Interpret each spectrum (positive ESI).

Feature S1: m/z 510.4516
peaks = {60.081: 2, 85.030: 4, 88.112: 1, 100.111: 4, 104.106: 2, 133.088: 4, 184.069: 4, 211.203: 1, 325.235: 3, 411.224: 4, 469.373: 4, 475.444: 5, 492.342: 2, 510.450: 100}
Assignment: Ion formula probably C31H60NO4+. The call may need more than this one scan. Retention time: 254 s.

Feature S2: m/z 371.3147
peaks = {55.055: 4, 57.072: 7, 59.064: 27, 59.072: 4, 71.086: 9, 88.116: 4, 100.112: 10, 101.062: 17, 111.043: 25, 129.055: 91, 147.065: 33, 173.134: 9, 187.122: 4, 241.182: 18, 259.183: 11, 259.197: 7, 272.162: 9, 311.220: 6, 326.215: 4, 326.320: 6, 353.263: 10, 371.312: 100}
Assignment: By mass alone: 100.112 C6H14N+, 71.086 C5H11+. Retention time: 249 s.

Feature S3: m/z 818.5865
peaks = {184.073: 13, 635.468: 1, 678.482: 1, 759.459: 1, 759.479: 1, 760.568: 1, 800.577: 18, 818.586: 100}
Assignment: Ion formula probably C44H85NO10P+. Class: Glycerophospholipids. A better scan would help confirm this. (p = 0.74). Retention time: 256 s.
Peak assignments: 184.073 = C5H15NO4P+; 635.468 = C34H68O8P+; 800.577 = C44H83NO9P+ loss of H2O; 818.586 = C44H85NO10P+ precursor

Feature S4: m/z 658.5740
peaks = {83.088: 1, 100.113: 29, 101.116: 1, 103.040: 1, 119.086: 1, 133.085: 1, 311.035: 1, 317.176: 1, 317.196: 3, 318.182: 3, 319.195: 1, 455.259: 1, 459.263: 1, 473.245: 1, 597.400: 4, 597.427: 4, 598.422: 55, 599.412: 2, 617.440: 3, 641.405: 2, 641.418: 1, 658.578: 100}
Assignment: Ion formula probably C42H76NO4+. A better scan would help confirm this. Retention time: 240 s.

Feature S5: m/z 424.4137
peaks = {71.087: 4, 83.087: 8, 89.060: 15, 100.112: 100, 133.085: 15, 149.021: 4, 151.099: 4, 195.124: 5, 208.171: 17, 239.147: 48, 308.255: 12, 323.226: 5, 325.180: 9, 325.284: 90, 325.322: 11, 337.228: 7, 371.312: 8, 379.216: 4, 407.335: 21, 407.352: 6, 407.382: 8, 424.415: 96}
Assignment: Ion formula probably C27H54NO2+. Retention time: 241 s.

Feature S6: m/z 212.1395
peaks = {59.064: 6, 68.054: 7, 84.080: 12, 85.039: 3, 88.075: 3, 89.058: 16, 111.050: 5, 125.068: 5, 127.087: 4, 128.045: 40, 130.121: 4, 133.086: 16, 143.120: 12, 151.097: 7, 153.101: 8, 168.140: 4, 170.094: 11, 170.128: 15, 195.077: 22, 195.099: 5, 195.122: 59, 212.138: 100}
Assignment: Neutral losses: C2H2O to 170.128. By mass alone: 85.039 C3H5N2O+, 84.080 C5H10N+. Often a marker: 84.080 (lysine or pipecolate immonium); isomers are possible. Retention time: 244 s.

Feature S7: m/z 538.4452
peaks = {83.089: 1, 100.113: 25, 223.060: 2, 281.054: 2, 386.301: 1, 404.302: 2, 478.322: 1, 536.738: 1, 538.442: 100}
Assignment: By mass alone: 100.113 C6H14N+. Tentative formulas, best first: C32H60NO5+ 0.35. Retention time: 239 s.

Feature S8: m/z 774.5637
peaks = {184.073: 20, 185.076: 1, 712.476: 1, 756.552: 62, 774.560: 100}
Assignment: Probably PC 34:2;O, C42H80NO9P, as [M+H]+. (p = 0.75). Retention time: 264 s.
Peak assignments: 184.073 = C5H15NO4P+; 756.552 = C42H79NO8P+ loss of H2O; 774.560 = C42H81NO9P+ precursor

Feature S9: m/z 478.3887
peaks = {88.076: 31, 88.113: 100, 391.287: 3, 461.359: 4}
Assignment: Ion formula probably C29H52NO4+. (p = 0.73). Retention time: 245 s.
Peak assignments: 88.076 = C4H10NO+; 88.113 = C5H14N+

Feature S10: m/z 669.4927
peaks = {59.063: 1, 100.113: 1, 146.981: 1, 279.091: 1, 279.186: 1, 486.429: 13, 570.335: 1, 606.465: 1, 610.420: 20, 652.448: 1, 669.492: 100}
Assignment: C35H71N2NaO6P+; most likely C35H71N2O6P as [M+Na]+. No structure assigned. Class: Sphingolipids. (p = 0.83). Retention time: 261 s.
Peak assignments: 610.420 = C32H62NNaO6P+ loss of C3H9N; 669.492 = C35H71N2NaO6P+ precursor

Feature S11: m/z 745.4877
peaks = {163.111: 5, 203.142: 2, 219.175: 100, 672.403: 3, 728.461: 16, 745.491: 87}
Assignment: Tentatively CC(C)(C)c1cc(Cn2c(=O)n(Cc3cc(C(C)(C)C)c(O)c(C(C)(C)C)c3)c(=O)n(Cc3cc(C(C)(C)C)c(O)c(C(C)(C)C)c3)c2=O)ccc1O (C44H61N3O6, [M+NH4]+). Class: Benzene and substituted derivatives. (p = 0.67). Retention time: 250 s.
Peak assignments: 163.111 = C11H15O+; 219.175 = C15H23O+; 728.461 = C44H62N3O6+ loss of NH3; 745.491 = C44H65N4O6+ precursor
Structure candidates for C44H61N3O6 [M+NH4]+, most likely first: CC(C)(C)c1cc(Cn2c(=O)n(Cc3cc(C(C)(C)C)c(O)c(C(C)(C)C)c3)c(=O)n(Cc3cc(C(C)(C)C)c(O)c(C(C)(C)C)c3)c2=O)ccc1O, p=67%; something else, p=33%

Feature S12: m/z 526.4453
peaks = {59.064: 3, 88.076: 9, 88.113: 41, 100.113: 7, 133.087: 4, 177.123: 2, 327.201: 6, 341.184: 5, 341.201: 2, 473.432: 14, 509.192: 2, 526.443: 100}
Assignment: By mass alone: 100.113 C6H14N+, 88.113 C5H14N+, 88.076 C4H10NO+. Retention time: 239 s.

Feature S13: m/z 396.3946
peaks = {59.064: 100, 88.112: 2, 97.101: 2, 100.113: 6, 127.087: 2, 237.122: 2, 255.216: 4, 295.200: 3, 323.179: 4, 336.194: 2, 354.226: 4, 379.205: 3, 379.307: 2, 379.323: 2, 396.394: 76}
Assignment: Ion formula probably C24H50N3O+. Another ion of the same compound would help confirm this. Retention time: 270 s.

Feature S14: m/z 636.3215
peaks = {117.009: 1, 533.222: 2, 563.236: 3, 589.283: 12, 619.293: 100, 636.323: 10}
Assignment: Neutral losses: NH3 to 619.293. Tentative formulas, best first: C42H42N3O3+ 0.10. Retention time: 255 s.

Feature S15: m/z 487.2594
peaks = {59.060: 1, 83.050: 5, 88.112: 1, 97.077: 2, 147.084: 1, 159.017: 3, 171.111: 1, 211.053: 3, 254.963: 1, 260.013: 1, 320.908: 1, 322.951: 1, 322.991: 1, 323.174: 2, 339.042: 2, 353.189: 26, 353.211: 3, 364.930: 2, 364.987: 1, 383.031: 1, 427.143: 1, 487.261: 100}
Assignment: By mass alone: 97.077 C5H9N2+, 83.050 C5H7O+. Retention time: 258 s.

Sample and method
Organism or sample type: Homo sapiens
Material: plasma
Method: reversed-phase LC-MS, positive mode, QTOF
Clinical group: scleroderma, low risk of PAH
Treatment: peak exercise
Project: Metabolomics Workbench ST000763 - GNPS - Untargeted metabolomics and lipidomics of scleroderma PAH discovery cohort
